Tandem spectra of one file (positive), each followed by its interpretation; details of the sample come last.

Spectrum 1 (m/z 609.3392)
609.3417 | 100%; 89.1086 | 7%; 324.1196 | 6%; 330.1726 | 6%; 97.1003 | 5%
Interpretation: Ion formula probably C32H45N6O6+. A better scan would help confirm this. Estimated probability 0.70. Eluted at 12.3 min.

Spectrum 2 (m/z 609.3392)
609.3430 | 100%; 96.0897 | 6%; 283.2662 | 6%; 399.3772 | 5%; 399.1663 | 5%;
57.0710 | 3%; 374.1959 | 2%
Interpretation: Ion formula probably C32H45N6O6+. A better scan would help confirm this. Eluted at 12.3 min.

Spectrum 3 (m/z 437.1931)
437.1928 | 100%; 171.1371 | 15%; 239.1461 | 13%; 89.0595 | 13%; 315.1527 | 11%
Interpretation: Ion formula probably C24H30NaO6+. Likely class: Prenol lipids. A better scan would help confirm this. Estimated probability 0.82. Eluted at 12.3 min.
Candidates for C24H30O6 [M+Na]+, with the chance of each: Eplerenone, COC(=O)C1CC2=CC(=O)CCC2(C)C23OC2CC2(C)C(CCC24CCC(=O)O4)C13: 14%; other: 86%

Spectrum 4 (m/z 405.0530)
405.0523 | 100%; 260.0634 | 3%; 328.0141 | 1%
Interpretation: Ion formula probably C24H18ClS2+. A better scan would help confirm this. Eluted at 12.3 min.

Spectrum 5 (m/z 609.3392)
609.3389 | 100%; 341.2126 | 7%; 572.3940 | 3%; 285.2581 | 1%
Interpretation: Ion formula probably C32H45N6O6+. A better scan would help confirm this. Estimated probability 0.70. Eluted at 12.3 min.

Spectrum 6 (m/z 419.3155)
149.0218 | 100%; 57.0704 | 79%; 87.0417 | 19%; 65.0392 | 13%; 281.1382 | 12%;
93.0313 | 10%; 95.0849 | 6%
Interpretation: Composition C26H43O4+; not identified further. A better scan would help confirm this. Some main peaks are unassigned, so the spectrum may be mixed. Eluted at 12.3 min.

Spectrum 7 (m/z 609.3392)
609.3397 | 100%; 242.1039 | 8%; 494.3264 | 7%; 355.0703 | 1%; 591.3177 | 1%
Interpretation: Ion formula probably C32H45N6O6+. A better scan would help confirm this. Estimated probability 0.70. Eluted at 12.3 min.

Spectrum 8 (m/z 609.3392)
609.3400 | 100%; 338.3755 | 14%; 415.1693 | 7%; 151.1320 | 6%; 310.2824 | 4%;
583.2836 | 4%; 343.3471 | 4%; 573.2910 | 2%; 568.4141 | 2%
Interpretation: Ion formula probably C32H45N6O6+. A better scan would help confirm this. Eluted at 12.3 min.

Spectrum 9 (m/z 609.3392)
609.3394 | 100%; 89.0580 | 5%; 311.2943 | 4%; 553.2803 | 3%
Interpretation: Composition C34H50NaO8+; not identified further. Another ion of the same compound would help confirm this. Eluted at 12.3 min.

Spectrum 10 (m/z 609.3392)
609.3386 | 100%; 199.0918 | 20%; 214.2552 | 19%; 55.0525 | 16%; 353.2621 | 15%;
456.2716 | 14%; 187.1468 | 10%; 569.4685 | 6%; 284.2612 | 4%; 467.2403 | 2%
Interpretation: Ion formula probably C32H45N6O6+. A better scan would help confirm this. Eluted at 12.3 min.

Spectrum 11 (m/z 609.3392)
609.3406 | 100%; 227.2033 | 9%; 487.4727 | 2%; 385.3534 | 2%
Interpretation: Ion formula probably C32H45N6O6+. A better scan would help confirm this. Eluted at 12.4 min.

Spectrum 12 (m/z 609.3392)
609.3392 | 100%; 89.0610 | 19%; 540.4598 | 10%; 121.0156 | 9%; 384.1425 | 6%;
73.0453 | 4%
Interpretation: Composition C34H50NaO8+; not identified further. Another ion of the same compound would help confirm this. Eluted at 12.4 min.

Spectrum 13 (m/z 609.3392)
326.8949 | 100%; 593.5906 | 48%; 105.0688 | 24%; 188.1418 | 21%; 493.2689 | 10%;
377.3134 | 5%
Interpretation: Ion formula probably C32H45N6O6+. A better scan would help confirm this. Some main peaks are unassigned, so the spectrum may be mixed. Eluted at 12.4 min.

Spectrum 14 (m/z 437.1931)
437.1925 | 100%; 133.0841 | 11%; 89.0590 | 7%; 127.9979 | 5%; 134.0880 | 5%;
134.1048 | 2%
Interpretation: Ion formula probably C24H30NaO6+. A better scan would help confirm this. Eluted at 12.4 min.

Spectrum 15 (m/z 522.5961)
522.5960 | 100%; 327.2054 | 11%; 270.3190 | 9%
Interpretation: Composition C36H76N+; not identified further. A better scan would help confirm this. Eluted at 12.4 min.

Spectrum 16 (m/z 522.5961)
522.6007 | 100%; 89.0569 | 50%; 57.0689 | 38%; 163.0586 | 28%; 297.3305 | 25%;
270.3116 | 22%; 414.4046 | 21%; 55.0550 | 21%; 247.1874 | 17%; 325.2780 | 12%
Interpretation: Fragments with one fitting formula: 57.0689 C4H9+, 55.0550 C4H7+. Eluted at 12.4 min.

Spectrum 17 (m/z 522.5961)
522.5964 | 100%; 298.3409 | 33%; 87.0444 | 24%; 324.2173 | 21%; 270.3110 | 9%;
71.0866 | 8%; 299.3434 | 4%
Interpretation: Ion formula probably C36H76N+. Eluted at 12.4 min.

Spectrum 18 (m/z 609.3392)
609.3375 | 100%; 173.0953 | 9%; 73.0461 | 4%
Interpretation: Ion formula probably C32H45N6O6+. A better scan would help confirm this. Estimated probability 0.67. Eluted at 12.4 min.

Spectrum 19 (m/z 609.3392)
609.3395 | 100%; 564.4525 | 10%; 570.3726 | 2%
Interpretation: Ion formula probably C32H45N6O6+. A better scan would help confirm this. Eluted at 12.4 min.

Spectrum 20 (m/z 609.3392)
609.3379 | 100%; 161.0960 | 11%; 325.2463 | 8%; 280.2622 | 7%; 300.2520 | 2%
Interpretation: Ion formula probably C34H50NaO8+. Another ion of the same compound would help confirm this. Eluted at 12.4 min.

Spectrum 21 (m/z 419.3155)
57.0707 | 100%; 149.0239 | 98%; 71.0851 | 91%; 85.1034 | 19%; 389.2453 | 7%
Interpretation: Fragments with one fitting formula: 71.0851 C5H11+, 57.0707 C4H9+. Formula candidates: C26H43O4+ (score 0.77, explains 81%). If right, neutral C26H42O4, [M+H]+. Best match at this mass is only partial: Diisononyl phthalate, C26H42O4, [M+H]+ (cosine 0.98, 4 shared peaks). Eluted at 12.4 min.

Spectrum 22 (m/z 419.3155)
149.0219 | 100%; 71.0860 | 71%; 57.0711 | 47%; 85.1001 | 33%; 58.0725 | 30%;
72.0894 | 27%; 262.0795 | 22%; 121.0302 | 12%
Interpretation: Composition C26H43O4+; not identified further. A better scan would help confirm this. Eluted at 12.5 min.

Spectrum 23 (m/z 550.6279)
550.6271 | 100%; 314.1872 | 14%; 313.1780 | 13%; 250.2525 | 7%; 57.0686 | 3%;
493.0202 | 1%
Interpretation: Ion formula probably C38H80N+. Eluted at 12.5 min.

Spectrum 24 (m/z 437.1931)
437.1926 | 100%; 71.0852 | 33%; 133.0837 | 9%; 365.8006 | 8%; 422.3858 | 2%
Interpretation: Ion formula probably C24H30NaO6+. Estimated probability 0.72. Eluted at 12.5 min.

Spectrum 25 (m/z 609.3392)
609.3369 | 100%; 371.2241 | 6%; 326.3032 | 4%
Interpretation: Ion formula probably C32H45N6O6+. A better scan would help confirm this. Estimated probability 0.69. Eluted at 12.5 min.

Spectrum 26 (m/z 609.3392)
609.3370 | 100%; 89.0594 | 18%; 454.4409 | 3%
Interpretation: [M+Na]+ of C34H50O8; best candidate, uncertain: Cc1cc(CCC(=O)OCCOCCOCCOC(=O)CCc2cc(C)c(O)c(C(C)(C)C)c2)cc(C(C)(C)C)c1O. Likely class: Benzene and substituted derivatives. Another ion of the same compound would help confirm this. Estimated probability 0.69. Eluted at 12.5 min.

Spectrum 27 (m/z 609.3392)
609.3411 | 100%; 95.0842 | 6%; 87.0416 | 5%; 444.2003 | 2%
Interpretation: Composition C34H50NaO8+; not identified further. Another ion of the same compound would help confirm this. Eluted at 12.5 min.

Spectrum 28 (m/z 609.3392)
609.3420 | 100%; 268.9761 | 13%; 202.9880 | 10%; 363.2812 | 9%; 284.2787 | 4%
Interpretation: Composition C34H50NaO8+; not identified further. Another ion of the same compound would help confirm this. Eluted at 12.5 min.

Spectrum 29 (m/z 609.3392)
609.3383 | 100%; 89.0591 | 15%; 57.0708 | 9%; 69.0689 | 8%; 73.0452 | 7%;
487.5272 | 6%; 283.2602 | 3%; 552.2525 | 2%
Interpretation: [M+Na]+ of C34H50O8; best candidate, uncertain: Cc1cc(CCC(=O)OCCOCCOCCOC(=O)CCc2cc(C)c(O)c(C(C)(C)C)c2)cc(C(C)(C)C)c1O. Likely class: Benzene and substituted derivatives. Another ion of the same compound would help confirm this. Estimated probability 0.65. Eluted at 12.5 min.

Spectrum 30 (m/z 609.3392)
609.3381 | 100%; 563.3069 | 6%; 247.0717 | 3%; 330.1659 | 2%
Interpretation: Composition C34H50NaO8+; not identified further. Another ion of the same compound would help confirm this. Eluted at 12.5 min.

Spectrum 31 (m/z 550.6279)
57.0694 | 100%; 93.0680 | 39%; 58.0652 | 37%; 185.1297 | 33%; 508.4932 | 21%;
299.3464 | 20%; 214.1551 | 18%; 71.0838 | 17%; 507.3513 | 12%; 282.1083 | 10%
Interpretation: Ion formula probably C38H80N+. Eluted at 12.6 min.

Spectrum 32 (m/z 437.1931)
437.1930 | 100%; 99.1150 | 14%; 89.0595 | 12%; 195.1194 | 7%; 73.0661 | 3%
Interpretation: Ion formula probably C24H30NaO6+. A better scan would help confirm this. Eluted at 12.6 min.

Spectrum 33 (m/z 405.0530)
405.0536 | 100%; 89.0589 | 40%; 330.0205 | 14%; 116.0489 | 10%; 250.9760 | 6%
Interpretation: Ion formula probably C24H18ClS2+. A better scan would help confirm this. Eluted at 12.6 min.

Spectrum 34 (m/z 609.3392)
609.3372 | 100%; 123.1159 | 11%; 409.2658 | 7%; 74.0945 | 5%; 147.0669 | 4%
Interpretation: Composition C34H50NaO8+; not identified further. Another ion of the same compound would help confirm this. Eluted at 12.6 min.

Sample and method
Instrument: 6545 Q-TOF LC/MS
Sample: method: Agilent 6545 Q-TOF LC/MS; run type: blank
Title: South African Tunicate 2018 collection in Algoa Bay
